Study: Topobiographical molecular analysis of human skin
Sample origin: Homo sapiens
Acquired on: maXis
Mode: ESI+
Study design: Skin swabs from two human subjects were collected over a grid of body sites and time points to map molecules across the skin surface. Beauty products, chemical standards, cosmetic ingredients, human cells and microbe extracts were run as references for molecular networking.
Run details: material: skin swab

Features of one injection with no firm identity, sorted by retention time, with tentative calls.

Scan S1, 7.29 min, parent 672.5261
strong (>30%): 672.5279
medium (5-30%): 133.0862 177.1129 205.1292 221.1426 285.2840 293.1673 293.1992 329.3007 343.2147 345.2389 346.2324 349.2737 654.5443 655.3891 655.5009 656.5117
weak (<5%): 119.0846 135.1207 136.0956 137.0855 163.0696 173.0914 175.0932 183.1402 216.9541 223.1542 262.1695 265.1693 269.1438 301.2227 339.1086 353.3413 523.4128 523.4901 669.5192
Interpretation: Best ion formula, uncertain: C34H74NO11+. Likely class: Organooxygen compounds. This scan alone may not settle the call. Confidence 0.88.
Fragment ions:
119.0846: C9H11+
133.0862: C6H13O3+
177.1129: C8H17O4+
223.1542: C10H23O5+
329.3007: C20H41O3+
345.2389: C22H33O3+
349.2737: C22H37O3+
353.3413: C23H45O2+
523.4128: C28H59O8+
655.5009: C34H71O11+
672.5279: precursor

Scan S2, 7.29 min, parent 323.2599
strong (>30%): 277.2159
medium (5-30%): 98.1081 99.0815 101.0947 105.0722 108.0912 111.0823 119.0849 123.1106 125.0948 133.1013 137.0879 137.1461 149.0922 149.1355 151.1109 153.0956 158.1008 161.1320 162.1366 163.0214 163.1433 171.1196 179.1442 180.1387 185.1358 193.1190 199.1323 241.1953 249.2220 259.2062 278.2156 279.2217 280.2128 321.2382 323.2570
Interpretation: Best ion formula, uncertain: C20H35O3+. Confidence 0.84.
Fragment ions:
99.0815: C6H11O+
101.0947: C6H13O+
119.0849: C9H11+
125.0948: C8H13O+
133.1013: C10H13+
151.1109: C10H15O+
161.1320: C12H17+
179.1442: C12H19O+
193.1190: C12H17O2+
199.1323: C11H19O3+
241.1953: C18H25+
249.2220: C17H29O+
259.2062: C18H27O+
277.2159: C18H29O2+
323.2570: precursor

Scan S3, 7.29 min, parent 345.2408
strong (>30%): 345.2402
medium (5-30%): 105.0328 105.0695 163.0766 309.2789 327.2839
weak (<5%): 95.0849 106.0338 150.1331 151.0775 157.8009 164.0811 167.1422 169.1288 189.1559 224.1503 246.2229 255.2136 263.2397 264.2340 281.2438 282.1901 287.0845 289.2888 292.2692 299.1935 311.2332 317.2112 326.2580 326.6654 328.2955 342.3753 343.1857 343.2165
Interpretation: Best ion formula, uncertain: C20H34NaO3+. Another ion of the same compound would help confirm this.

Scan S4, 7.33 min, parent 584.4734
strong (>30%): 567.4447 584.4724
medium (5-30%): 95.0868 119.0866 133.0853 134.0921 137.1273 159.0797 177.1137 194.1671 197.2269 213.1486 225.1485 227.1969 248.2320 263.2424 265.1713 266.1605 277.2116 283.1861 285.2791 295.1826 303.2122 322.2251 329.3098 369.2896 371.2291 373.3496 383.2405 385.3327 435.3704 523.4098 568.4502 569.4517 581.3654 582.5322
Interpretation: [M+NH4]+ of C30H62O9; a weak lead is CCCCCCCCCCCCCCOCCOCCOCCOCCOCCOCCOCCOCCO or something close to it. Likely class: Organooxygen compounds. This scan alone may not settle the call. Confidence 0.62.
Ranked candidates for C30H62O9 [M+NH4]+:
CCCCCCCCCCCCCCOCCOCCOCCOCCOCCOCCOCCOCCO: 0.62
other: 0.38
Fragment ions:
95.0868: C7H11+
119.0866: C9H11+
133.0853: C6H13O3+
159.0797: C11H11O+
197.2269: C14H29+
213.1486: C12H21O3+
225.1485: C13H21O3+
227.1969: C14H27O2+
266.1605: C11H24NO6+
277.2116: C18H29O2+
283.1861: C16H27O4+
285.2791: C18H37O2+
371.2291: C16H35O9+
567.4447: C30H63O9+
584.4724: precursor

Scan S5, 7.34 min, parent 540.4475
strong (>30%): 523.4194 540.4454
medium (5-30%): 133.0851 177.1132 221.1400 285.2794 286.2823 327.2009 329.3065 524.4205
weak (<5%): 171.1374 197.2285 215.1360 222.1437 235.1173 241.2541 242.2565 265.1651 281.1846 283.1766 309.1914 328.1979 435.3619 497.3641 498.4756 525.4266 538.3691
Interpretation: [M+NH4]+ of C28H58O8; a weak lead is CCCCCCCCCCCCCCOCCOCCOCCOCCOCCOCCOCCO or something close to it. Confidence 0.62.
Ranked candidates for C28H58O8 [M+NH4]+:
CCCCCCCCCCCCCCOCCOCCOCCOCCOCCOCCOCCO: 0.62
other: 0.38
Fragment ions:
285.2794: C18H37O2+
327.2009: C14H31O8+
523.4194: C28H59O8+
540.4454: precursor

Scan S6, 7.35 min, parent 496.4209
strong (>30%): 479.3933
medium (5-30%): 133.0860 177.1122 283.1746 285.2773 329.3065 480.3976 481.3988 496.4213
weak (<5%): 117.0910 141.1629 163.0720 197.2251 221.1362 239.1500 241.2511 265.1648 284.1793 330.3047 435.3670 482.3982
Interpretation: [M+NH4]+ of C26H54O7; a weak lead is 3,6,9,12,15,18-Hexaoxadotriacontan-1-ol, CCCCCCCCCCCCCCOCCOCCOCCOCCOCCOCCO or something close to it. Likely class: Organooxygen compounds. Confidence 0.65.
Ranked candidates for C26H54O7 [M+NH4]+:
3,6,9,12,15,18-Hexaoxadotriacontan-1-ol, CCCCCCCCCCCCCCOCCOCCOCCOCCOCCOCCO: 0.65
other: 0.35
Fragment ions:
283.1746: C12H27O7+
435.3670: C24H51O6+
479.3933: C26H55O7+
496.4213: precursor

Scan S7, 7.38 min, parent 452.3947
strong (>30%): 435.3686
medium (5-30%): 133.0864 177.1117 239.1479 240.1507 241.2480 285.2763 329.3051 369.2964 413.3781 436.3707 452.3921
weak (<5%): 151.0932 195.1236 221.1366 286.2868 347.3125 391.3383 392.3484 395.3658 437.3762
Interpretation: [M+NH4]+ of C24H50O6; a weak lead is CCCCCCCCCCCCCCOCCOCCOCCOCCOCCO or something close to it. Likely class: Organooxygen compounds. Confidence 0.51.
Ranked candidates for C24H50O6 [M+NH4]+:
CCCCCCCCCCCCCCOCCOCCOCCOCCOCCO: 0.51
other: 0.49
Fragment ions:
239.1479: C10H23O6+
435.3686: C24H51O6+
452.3921: precursor

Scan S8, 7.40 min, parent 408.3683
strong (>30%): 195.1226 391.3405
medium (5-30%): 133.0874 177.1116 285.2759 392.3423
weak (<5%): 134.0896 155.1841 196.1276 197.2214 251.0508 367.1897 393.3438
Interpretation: [M+NH4]+ of C22H46O5; a weak lead is 2-[2-[2-(2-tetradecoxyethoxy)ethoxy]ethoxy]ethanol, CCCCCCCCCCCCCCOCCOCCOCCOCCO or something close to it. Likely class: Organooxygen compounds. Confidence 0.59.
Ranked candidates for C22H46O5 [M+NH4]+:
2-[2-[2-(2-tetradecoxyethoxy)ethoxy]ethoxy]ethanol, CCCCCCCCCCCCCCOCCOCCOCCOCCO: 0.59
other: 0.41
Fragment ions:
195.1226: C8H19O5+
391.3405: C22H47O5+

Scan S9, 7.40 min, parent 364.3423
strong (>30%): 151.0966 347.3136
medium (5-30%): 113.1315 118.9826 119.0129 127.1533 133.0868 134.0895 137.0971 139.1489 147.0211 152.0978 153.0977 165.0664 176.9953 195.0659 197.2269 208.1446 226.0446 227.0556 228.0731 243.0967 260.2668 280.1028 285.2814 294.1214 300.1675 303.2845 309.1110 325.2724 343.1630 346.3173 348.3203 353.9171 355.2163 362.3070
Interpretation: [M+NH4]+ of C20H42O4; a weak lead is 2-[2-(2-tetradecoxyethoxy)ethoxy]ethanol, CCCCCCCCCCCCCCOCCOCCOCCO or something close to it. Likely class: Organooxygen compounds. This scan alone may not settle the call. Confidence 0.64.
Ranked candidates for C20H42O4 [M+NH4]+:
2-[2-(2-tetradecoxyethoxy)ethoxy]ethanol, CCCCCCCCCCCCCCOCCOCCOCCO: 0.64
other: 0.36
Fragment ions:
113.1315: C8H17+
137.0971: C9H13O+
139.1489: C10H19+
151.0966: C6H15O4+
197.2269: C14H29+
303.2845: C18H39O3+
347.3136: C20H43O4+

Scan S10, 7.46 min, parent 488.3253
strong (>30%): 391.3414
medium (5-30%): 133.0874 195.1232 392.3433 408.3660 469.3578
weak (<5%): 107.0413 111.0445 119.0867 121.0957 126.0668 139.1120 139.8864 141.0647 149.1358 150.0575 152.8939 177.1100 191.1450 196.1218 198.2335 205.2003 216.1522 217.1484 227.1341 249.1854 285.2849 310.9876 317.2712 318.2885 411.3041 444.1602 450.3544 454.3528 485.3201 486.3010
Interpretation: [M+NH4]+ of C22H46O8S; a weak lead is CCCCCCCCCCCCCCOCCOCCOCCOCCOS(=O)(=O)O or something close to it. Likely class: Organic sulfuric acids and derivatives. Confidence 0.57.
Ranked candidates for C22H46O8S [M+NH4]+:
CCCCCCCCCCCCCCOCCOCCOCCOCCOS(=O)(=O)O: 0.57
other: 0.43
Fragment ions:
177.1100: C8H17O4+
195.1232: C8H19O5+
391.3414: C22H47O5+

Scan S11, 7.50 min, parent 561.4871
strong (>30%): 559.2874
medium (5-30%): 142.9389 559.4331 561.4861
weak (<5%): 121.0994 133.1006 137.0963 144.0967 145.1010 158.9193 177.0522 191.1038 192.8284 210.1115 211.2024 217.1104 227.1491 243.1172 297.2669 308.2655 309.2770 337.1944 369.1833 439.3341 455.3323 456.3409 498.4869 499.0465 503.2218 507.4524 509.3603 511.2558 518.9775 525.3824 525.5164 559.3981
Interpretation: Best ion formula, uncertain: C36H65O4+. Another ion of the same compound would help confirm this. Some main peaks are unassigned, so the spectrum may be mixed.

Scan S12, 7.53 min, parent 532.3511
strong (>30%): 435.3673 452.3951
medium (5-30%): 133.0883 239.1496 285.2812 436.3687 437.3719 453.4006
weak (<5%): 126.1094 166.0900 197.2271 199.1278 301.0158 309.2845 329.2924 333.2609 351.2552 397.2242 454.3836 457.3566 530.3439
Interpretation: Best ion formula, uncertain: C24H54NO9S+. This scan alone may not settle the call. Confidence 0.72.
Ranked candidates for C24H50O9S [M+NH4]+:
CCCCCCCCCCCCCCOCCOCCOCCOCCOCCOS(=O)(=O)O: 0.33
other: 0.67
Fragment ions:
239.1496: C10H23O6+
435.3673: C24H51O6+

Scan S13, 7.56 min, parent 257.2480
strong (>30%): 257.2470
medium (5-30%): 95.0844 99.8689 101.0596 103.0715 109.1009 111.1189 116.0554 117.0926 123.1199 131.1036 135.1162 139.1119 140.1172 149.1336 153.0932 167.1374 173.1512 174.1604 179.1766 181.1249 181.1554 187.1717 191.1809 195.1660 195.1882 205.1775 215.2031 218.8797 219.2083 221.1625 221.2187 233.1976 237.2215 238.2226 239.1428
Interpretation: Composition C16H33O2+; not identified further.

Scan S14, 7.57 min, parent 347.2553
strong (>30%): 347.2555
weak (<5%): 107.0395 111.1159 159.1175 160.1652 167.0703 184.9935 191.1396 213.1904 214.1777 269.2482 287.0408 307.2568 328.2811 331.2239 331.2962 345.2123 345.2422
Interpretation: Best ion formula, uncertain: C20H36NaO3+. Another ion of the same compound would help confirm this.

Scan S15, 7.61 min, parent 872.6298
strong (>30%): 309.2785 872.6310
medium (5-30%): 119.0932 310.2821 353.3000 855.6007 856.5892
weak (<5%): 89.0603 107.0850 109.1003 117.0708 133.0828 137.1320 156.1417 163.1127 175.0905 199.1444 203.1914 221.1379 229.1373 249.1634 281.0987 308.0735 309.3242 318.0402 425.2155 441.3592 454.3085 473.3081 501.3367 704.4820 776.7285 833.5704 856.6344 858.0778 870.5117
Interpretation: Ion C44H90NO15+, likely [M+NH4]+ of C44H86O15; structure open. This scan alone may not settle the call. Confidence 0.75.
Ranked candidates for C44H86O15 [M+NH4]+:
CCCCCCCCC=CCCCCCCCC(=O)OCCOCCOCCOCCOCCOCCOCCOCCOCCOCCOCCOCCOCCO (in silico): 0.14
other: 0.86
Fragment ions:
89.0603: C4H9O2+
107.0850: C8H11+
109.1003: C8H13+
117.0708: C9H9+
137.1320: C10H17+
163.1127: C11H15O+
221.1379: C10H21O5+
249.1634: C19H21+
281.0987: C14H17O6+
308.0735: C14H14NO7+
309.2785: C20H37O2+
353.3000: C22H41O3+
425.2155: C22H33O8+
473.3081: C25H45O8+
704.4820: C33H70NO14+
855.6007: C44H87O15+
856.5892: C43H86NO15+
872.6310: precursor
